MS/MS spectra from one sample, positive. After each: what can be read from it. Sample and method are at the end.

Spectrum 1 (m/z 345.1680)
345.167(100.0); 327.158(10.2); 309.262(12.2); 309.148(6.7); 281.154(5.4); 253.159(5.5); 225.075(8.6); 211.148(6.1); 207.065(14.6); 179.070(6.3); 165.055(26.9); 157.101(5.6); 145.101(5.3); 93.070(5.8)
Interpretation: Neutral losses: H2O to 327.158, 2 H2O to 309.148, CH2O2 + H2O to 281.154. Fragments with one fitting formula: 157.101 C12H13+, 145.101 C11H13+, 93.070 C7H9+. Retention time: 379 s.

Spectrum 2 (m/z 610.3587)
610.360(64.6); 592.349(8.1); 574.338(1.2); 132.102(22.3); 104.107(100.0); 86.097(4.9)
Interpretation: Candidate ion formulas, none certain: C32H52NO10+ 0.83. Under C32H52NO10+: main product ions: 592.349 C32H50NO9+, 132.102 C6H14NO2+, 104.107 C5H14NO+, 86.097 C5H12N+. Retention time: 418 s.

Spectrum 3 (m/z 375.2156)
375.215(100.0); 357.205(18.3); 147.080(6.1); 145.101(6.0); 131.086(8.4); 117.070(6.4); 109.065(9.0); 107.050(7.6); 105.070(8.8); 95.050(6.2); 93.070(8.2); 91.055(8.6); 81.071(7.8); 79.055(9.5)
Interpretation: Composition C22H31O5+; not identified further. A better scan would help confirm this. (p = 0.97). Retention time: 418 s.
Annotated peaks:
m/z 79.055 C6H7+
m/z 81.071 C6H9+
m/z 91.055 C7H7+
m/z 93.070 C7H9+
m/z 95.050 C6H7O+
m/z 105.070 C8H9+
m/z 107.050 C7H7O+
m/z 109.065 C7H9O+
m/z 117.070 C9H9+
m/z 131.086 C10H11+
m/z 145.101 C11H13+
m/z 147.080 C10H11O+
m/z 375.215 C22H31O5+ precursor

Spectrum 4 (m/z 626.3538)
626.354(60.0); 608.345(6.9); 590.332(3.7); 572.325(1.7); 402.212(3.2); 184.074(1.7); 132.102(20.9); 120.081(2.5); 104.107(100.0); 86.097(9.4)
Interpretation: Candidate ion formulas, none certain: C32H52NO11+ 0.88. Under C32H52NO11+: peaks explained: 608.345 C32H50NO10+, 132.102 C6H14NO2+, 104.107 C5H14NO+, 86.097 C5H12N+. Retention time: 385 s.

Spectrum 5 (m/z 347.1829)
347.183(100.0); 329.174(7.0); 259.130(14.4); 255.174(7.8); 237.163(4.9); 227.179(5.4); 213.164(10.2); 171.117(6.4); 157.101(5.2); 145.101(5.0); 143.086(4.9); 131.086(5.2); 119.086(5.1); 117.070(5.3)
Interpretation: C18H28NaO5+; most likely C18H28O5 as [M+Na]+. No structure assigned. (p = 0.80). Retention time: 446 s.
Annotated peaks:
m/z 117.070 C9H9+
m/z 119.086 C9H11+
m/z 131.086 C10H11+
m/z 143.086 C11H11+
m/z 145.101 C11H13+
m/z 157.101 C12H13+
m/z 171.117 C13H15+
m/z 213.164 C16H21+
m/z 227.179 C17H23+
m/z 255.174 C18H23O+ loss of H5NaO4
m/z 259.130 C14H20NaO3+ loss of C4H8O2
m/z 347.183 C18H28NaO5+ precursor

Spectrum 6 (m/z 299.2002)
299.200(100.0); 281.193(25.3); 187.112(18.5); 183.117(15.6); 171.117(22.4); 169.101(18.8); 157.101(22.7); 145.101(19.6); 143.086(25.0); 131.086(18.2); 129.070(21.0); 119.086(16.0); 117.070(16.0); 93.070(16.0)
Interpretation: Composition C20H27O2+; not identified further. (p = 1.00). Retention time: 457 s.
Annotated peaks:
m/z 93.070 C7H9+
m/z 117.070 C9H9+
m/z 119.086 C9H11+
m/z 129.070 C10H9+
m/z 131.086 C10H11+
m/z 143.086 C11H11+
m/z 145.101 C11H13+
m/z 157.101 C12H13+
m/z 169.101 C13H13+
m/z 171.117 C13H15+
m/z 183.117 C14H15+
m/z 187.112 C13H15O+
m/z 299.200 C20H27O2+ precursor

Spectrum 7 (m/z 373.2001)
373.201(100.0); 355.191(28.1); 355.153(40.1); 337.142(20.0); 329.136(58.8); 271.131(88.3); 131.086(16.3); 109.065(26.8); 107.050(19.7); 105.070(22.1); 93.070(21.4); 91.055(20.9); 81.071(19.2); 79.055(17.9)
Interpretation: Neutral losses: H2O to 355.191. Fragments with one fitting formula: 131.086 C10H11+, 109.065 C7H9O+, 107.050 C7H7O+, 105.070 C8H9+, 93.070 C7H9+. Retention time: 413 s.

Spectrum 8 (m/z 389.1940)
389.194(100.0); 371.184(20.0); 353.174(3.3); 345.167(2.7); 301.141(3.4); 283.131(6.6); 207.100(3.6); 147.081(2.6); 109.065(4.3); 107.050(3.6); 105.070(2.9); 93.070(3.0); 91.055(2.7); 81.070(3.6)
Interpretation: Best ion formula, uncertain: C20H30NaO6+. A better scan would help confirm this. (p = 0.65). Retention time: 379 s.
Annotated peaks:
m/z 81.070 C6H9+
m/z 91.055 C7H7+
m/z 93.070 C7H9+
m/z 105.070 C8H9+
m/z 107.050 C7H7O+
m/z 109.065 C7H9O+
m/z 147.081 C10H11O+
m/z 207.100 C10H16NaO3+
m/z 283.131 C16H20NaO3+
m/z 301.141 C16H22NaO4+ loss of C4H8O2
m/z 345.167 C18H26NaO5+ loss of C2H4O
m/z 371.184 C20H28NaO5+ loss of H2O
m/z 389.194 C20H30NaO6+ precursor

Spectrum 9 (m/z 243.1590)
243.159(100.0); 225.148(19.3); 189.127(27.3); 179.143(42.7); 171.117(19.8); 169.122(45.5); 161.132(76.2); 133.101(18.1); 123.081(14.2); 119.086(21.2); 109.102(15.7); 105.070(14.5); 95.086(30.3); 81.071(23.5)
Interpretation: Tentatively the lipid FA 13:2;O2 (C13H22O4, [M+H]+). (p = 0.51). Retention time: 471 s.
Annotated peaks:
m/z 81.071 C6H9+
m/z 95.086 C7H11+
m/z 105.070 C8H9+
m/z 109.102 C8H13+
m/z 119.086 C9H11+
m/z 123.081 C8H11O+
m/z 133.101 C10H13+
m/z 161.132 C12H17+ loss of CH6O4
m/z 169.122 C10H17O2+ loss of C3H6O2
m/z 171.117 C13H15+ loss of H8O4
m/z 179.143 C12H19O+ loss of CH2O2 + H2O
m/z 189.127 C13H17O+ loss of 3 H2O
m/z 243.159 C13H23O4+ precursor

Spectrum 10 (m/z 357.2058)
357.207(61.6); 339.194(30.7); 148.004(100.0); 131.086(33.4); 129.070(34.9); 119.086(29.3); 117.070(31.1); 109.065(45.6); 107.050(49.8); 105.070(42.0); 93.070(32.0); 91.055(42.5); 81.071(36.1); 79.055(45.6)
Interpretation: Composition C22H29O4+; not identified further. (p = 1.00). Retention time: 406 s.
Annotated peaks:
m/z 79.055 C6H7+
m/z 81.071 C6H9+
m/z 91.055 C7H7+
m/z 93.070 C7H9+
m/z 105.070 C8H9+
m/z 107.050 C7H7O+
m/z 109.065 C7H9O+
m/z 117.070 C9H9+
m/z 119.086 C9H11+
m/z 129.070 C10H9+
m/z 131.086 C10H11+
m/z 357.207 C22H29O4+ precursor

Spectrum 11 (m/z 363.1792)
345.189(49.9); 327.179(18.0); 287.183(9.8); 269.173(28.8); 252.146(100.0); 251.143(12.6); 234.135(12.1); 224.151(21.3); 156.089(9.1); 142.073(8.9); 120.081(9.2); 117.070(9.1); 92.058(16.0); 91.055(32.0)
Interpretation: Best ion formula, uncertain: C20H27O6+. Much of the strong signal is not assigned to this ion. Retention time: 393 s.

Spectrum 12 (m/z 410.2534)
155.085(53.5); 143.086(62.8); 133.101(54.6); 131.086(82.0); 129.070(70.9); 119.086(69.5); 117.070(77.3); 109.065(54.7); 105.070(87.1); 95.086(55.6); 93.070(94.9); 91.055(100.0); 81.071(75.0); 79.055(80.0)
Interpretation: C22H36NO6+; most likely C22H32O6 as [M+NH4]+. No structure assigned. (p = 0.77). Retention time: 445 s.
Annotated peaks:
m/z 79.055 C6H7+
m/z 81.071 C6H9+
m/z 91.055 C7H7+
m/z 93.070 C7H9+
m/z 95.086 C7H11+
m/z 105.070 C8H9+
m/z 109.065 C7H9O+
m/z 117.070 C9H9+
m/z 119.086 C9H11+
m/z 129.070 C10H9+
m/z 131.086 C10H11+
m/z 133.101 C10H13+
m/z 143.086 C11H11+
m/z 155.085 C12H11+

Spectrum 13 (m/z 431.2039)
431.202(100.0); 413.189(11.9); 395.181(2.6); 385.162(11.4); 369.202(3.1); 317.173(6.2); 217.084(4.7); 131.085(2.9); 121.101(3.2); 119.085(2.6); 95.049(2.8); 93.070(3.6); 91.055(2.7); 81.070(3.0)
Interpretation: Neutral losses: C2H6O to 385.162. Fragments with one fitting formula: 131.085 C10H11+, 121.101 C9H13+, 119.085 C9H11+, 95.049 C6H7O+, 93.070 C7H9+, 91.055 C7H7+, 81.070 C6H9+. Often a marker: 91.055 (benzyl or tropylium); isomers are possible. Retention time: 458 s.

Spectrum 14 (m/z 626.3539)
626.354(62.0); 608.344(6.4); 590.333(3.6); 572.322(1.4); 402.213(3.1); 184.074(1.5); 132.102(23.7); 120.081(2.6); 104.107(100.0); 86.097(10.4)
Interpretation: Candidate ion formulas, none certain: C32H52NO11+ 0.78. Under C32H52NO11+: fragment formulas: 608.344 C32H50NO10+, 132.102 C6H14NO2+, 104.107 C5H14NO+, 86.097 C5H12N+. Retention time: 378 s.

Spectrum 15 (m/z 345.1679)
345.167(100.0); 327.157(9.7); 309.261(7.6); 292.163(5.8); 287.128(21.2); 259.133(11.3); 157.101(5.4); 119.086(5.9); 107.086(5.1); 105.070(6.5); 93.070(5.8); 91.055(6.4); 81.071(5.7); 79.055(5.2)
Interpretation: Best ion formula, uncertain: C18H26NaO5+. A better scan would help confirm this. (p = 0.55). Retention time: 384 s.
Annotated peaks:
m/z 79.055 C6H7+
m/z 81.071 C6H9+
m/z 91.055 C7H7+
m/z 93.070 C7H9+
m/z 105.070 C8H9+
m/z 107.086 C8H11+
m/z 119.086 C9H11+
m/z 157.101 C12H13+
m/z 259.133 C16H19O3+ loss of C2H7NaO2
m/z 327.157 C18H24NaO4+ loss of H2O
m/z 345.167 C18H26NaO5+ precursor

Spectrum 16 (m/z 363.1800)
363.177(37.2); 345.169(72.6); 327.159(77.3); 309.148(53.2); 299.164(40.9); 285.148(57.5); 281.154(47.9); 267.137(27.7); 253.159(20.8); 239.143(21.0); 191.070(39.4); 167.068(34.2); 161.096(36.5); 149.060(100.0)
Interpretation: C20H27O6+; most likely C20H26O6 as [M+H]+. No structure assigned. (p = 0.87). Retention time: 462 s.
Annotated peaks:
m/z 149.060 C9H9O2+
m/z 161.096 C11H13O+
m/z 191.070 C11H11O3+
m/z 239.143 C17H19O+
m/z 253.159 C18H21O+
m/z 267.137 C18H19O2+ loss of C2H8O4
m/z 281.154 C19H21O2+ loss of CH6O4
m/z 285.148 C18H21O3+ loss of C2H6O3
m/z 299.164 C19H23O3+ loss of CH2O2 + H2O
m/z 309.148 C20H21O3+ loss of 3 H2O
m/z 327.159 C20H23O4+ loss of 2 H2O
m/z 363.177 C20H27O6+ precursor

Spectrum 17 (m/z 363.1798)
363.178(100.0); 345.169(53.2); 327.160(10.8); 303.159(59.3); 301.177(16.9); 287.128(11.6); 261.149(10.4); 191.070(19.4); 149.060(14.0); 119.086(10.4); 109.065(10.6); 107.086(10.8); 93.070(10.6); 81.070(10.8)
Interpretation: Neutral losses: H2O to 345.169, 2 H2O to 327.160, C2H4O2 to 303.159. Fragments with one fitting formula: 119.086 C9H11+, 109.065 C7H9O+, 107.086 C8H11+, 93.070 C7H9+. Retention time: 423 s.

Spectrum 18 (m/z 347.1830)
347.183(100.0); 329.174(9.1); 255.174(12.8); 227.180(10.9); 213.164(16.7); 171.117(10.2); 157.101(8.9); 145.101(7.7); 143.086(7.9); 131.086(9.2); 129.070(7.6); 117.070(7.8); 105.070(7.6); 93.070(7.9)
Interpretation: C18H28NaO5+; most likely C18H28O5 as [M+Na]+. No structure assigned. (p = 0.81). Retention time: 452 s.
Annotated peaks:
m/z 93.070 C7H9+
m/z 105.070 C8H9+
m/z 117.070 C9H9+
m/z 129.070 C10H9+
m/z 131.086 C10H11+
m/z 143.086 C11H11+
m/z 145.101 C11H13+
m/z 157.101 C12H13+
m/z 171.117 C13H15+
m/z 213.164 C16H21+
m/z 227.180 C17H23+
m/z 255.174 C18H23O+ loss of H5NaO4
m/z 329.174 C18H26NaO4+ loss of H2O
m/z 347.183 C18H28NaO5+ precursor

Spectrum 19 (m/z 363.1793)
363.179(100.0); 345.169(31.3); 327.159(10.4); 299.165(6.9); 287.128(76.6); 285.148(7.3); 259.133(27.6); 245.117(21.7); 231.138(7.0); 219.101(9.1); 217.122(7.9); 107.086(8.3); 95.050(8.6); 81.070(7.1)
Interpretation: C20H27O6+; most likely C20H26O6 as [M+H]+. No structure assigned. (p = 0.77). Retention time: 386 s.
Annotated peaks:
m/z 81.070 C6H9+
m/z 95.050 C6H7O+
m/z 107.086 C8H11+
m/z 217.122 C14H17O2+
m/z 219.101 C13H15O3+
m/z 231.138 C15H19O2+
m/z 245.117 C15H17O3+
m/z 259.133 C16H19O3+
m/z 285.148 C18H21O3+ loss of C2H6O3
m/z 287.128 C17H19O4+ loss of C3H8O2
m/z 299.165 C19H23O3+ loss of CH2O2 + H2O
m/z 327.159 C20H23O4+ loss of 2 H2O
m/z 363.179 C20H27O6+ precursor

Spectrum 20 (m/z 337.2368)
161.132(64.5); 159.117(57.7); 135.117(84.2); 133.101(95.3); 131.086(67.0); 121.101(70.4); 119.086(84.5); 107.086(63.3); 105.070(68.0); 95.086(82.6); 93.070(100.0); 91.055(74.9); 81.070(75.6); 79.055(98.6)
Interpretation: C20H33O4+; most likely C20H32O4 as [M+H]+. No structure assigned. (p = 0.88). Retention time: 430 s.
Annotated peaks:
m/z 79.055 C6H7+
m/z 81.070 C6H9+
m/z 91.055 C7H7+
m/z 93.070 C7H9+
m/z 95.086 C7H11+
m/z 105.070 C8H9+
m/z 107.086 C8H11+
m/z 119.086 C9H11+
m/z 121.101 C9H13+
m/z 131.086 C10H11+
m/z 133.101 C10H13+
m/z 135.117 C10H15+
m/z 159.117 C12H15+
m/z 161.132 C12H17+

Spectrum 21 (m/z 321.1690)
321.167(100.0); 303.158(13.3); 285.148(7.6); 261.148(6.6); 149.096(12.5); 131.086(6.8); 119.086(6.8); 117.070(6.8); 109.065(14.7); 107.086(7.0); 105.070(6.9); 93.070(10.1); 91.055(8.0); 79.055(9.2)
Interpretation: Neutral losses: H2O to 303.158, 2 H2O to 285.148, C2H4O2 to 261.148. Fragments with one fitting formula: 149.096 C10H13O+, 131.086 C10H11+, 119.086 C9H11+, 117.070 C9H9+, 109.065 C7H9O+, 107.086 C8H11+, 105.070 C8H9+, 93.070 C7H9+, 91.055 C7H7+. Often a marker: 91.055 (benzyl or tropylium); isomers are possible. Retention time: 406 s.

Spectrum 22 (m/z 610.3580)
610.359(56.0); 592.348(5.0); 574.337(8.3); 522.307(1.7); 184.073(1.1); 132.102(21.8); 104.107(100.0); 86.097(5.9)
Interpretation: Candidate ion formulas, none certain: C32H52NO10+ 0.85. Under C32H52NO10+: fragments: 592.348 C32H50NO9+, 574.337 C32H48NO8+, 132.102 C6H14NO2+, 104.107 C5H14NO+, 86.097 C5H12N+. Retention time: 436 s.

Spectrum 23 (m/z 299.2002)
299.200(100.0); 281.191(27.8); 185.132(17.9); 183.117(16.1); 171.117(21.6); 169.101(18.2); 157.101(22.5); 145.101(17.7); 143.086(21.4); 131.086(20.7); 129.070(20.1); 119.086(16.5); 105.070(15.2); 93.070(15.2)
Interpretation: Composition C20H27O2+; not identified further. (p = 1.00). Retention time: 463 s.
Annotated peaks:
m/z 93.070 C7H9+
m/z 105.070 C8H9+
m/z 119.086 C9H11+
m/z 129.070 C10H9+
m/z 131.086 C10H11+
m/z 143.086 C11H11+
m/z 145.101 C11H13+
m/z 157.101 C12H13+
m/z 169.101 C13H13+
m/z 171.117 C13H15+
m/z 183.117 C14H15+
m/z 185.132 C14H17+
m/z 299.200 C20H27O2+ precursor

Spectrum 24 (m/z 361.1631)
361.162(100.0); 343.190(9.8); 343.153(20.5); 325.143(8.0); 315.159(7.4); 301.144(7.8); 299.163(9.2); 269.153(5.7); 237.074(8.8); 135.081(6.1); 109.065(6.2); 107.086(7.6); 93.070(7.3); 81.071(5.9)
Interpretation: Best ion formula, uncertain: C18H26NaO6+. (p = 0.73). Retention time: 387 s.
Annotated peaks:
m/z 81.071 C6H9+
m/z 93.070 C7H9+
m/z 107.086 C8H11+
m/z 109.065 C7H9O+
m/z 135.081 C9H11O+
m/z 237.074 C10H14NaO5+
m/z 299.163 C17H24NaO3+ loss of CH2O3
m/z 301.144 C18H21O4+ loss of H5NaO2
m/z 343.153 C18H24NaO5+ loss of H2O
m/z 361.162 C18H26NaO6+ precursor

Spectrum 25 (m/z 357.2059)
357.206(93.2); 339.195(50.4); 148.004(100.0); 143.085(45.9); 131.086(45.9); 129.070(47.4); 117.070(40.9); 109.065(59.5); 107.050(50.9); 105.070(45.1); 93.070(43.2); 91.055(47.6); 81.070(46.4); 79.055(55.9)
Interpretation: Composition C22H29O4+; not identified further. (p = 1.00). Retention time: 415 s.
Annotated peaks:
m/z 79.055 C6H7+
m/z 81.070 C6H9+
m/z 91.055 C7H7+
m/z 93.070 C7H9+
m/z 105.070 C8H9+
m/z 107.050 C7H7O+
m/z 109.065 C7H9O+
m/z 117.070 C9H9+
m/z 129.070 C10H9+
m/z 131.086 C10H11+
m/z 143.085 C11H11+
m/z 339.195 C22H27O3+ loss of H2O
m/z 357.206 C22H29O4+ precursor

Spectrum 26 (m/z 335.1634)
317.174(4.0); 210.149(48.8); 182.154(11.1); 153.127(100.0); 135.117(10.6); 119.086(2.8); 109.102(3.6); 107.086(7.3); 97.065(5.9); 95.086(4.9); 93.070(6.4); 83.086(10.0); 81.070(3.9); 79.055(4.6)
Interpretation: [M+H]+ of C14H26N2O5S, probably CCCCCCCC=CC(=O)NCC(=O)NCCS(=O)(=O)O. (p = 0.71). Retention time: 411 s.
Possible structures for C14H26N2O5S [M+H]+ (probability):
CCCCCCCC=CC(=O)NCC(=O)NCCS(=O)(=O)O: 0.71
none of these: 0.29
Annotated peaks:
m/z 79.055 C6H7+
m/z 83.086 C6H11+
m/z 93.070 C7H9+
m/z 95.086 C7H11+
m/z 97.065 C6H9O+
m/z 107.086 C8H11+
m/z 135.117 C10H15+
m/z 153.127 C10H17O+
m/z 182.154 C11H20NO+
m/z 210.149 C12H20NO2+

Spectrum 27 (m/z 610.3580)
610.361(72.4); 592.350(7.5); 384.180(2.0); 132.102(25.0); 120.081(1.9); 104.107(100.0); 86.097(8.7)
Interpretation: Best ion formula, uncertain: C31H49N5NaO6+. This ion alone may not settle the call. (p = 0.55). Retention time: 394 s.
Annotated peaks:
m/z 86.097 C5H12N+
m/z 104.107 C5H14NO+
m/z 132.102 C6H14NO2+
m/z 610.361 C31H49N5NaO6+ precursor

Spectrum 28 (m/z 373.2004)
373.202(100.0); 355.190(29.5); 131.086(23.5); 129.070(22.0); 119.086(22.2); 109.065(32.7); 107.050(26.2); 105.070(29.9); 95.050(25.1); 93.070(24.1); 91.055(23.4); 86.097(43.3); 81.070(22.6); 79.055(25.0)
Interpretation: Neutral losses: H2O to 355.190. Fragments with one fitting formula: 131.086 C10H11+, 129.070 C10H9+, 119.086 C9H11+, 109.065 C7H9O+, 107.050 C7H7O+, 105.070 C8H9+, 95.050 C6H7O+, 93.070 C7H9+, 91.055 C7H7+, 86.097 C5H12N+, 81.070 C6H9+. Often a marker: 91.055 (benzyl or tropylium), 86.097 (leucine or isoleucine immonium); isomers are possible. Retention time: 388 s.

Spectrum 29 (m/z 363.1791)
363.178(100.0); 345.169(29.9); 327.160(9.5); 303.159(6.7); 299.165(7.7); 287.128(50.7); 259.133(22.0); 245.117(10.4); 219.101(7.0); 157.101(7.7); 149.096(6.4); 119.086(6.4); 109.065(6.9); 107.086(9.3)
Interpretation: Neutral losses: H2O to 345.169, 2 H2O to 327.160, C2H4O2 to 303.159, CH2O2 + H2O to 299.165. Candidate ion formulas, none certain: C20H27O6+ 0.87. If right, neutral C20H26O6, [M+H]+. Under C20H27O6+: fragments: 345.169 C20H25O5+, 327.160 C20H23O4+, 303.159 C18H23O4+, 299.165 C19H23O3+, 287.128 C17H19O4+, 259.133 C16H19O3+, 245.117 C15H17O3+, 219.101 C13H15O3+, 157.101 C12H13+, 149.096 C10H13O+, 119.086 C9H11+, 109.065 C7H9O+, 107.086 C8H11+. Retention time: 380 s.

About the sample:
Species named by the depositors: Lingulodinium
Acquired on: Q Exactive
Run details: method: positive mode; material: seawater dissolved organic matter (PPL extracted); setting: coastal pier, red tide bloom
Study: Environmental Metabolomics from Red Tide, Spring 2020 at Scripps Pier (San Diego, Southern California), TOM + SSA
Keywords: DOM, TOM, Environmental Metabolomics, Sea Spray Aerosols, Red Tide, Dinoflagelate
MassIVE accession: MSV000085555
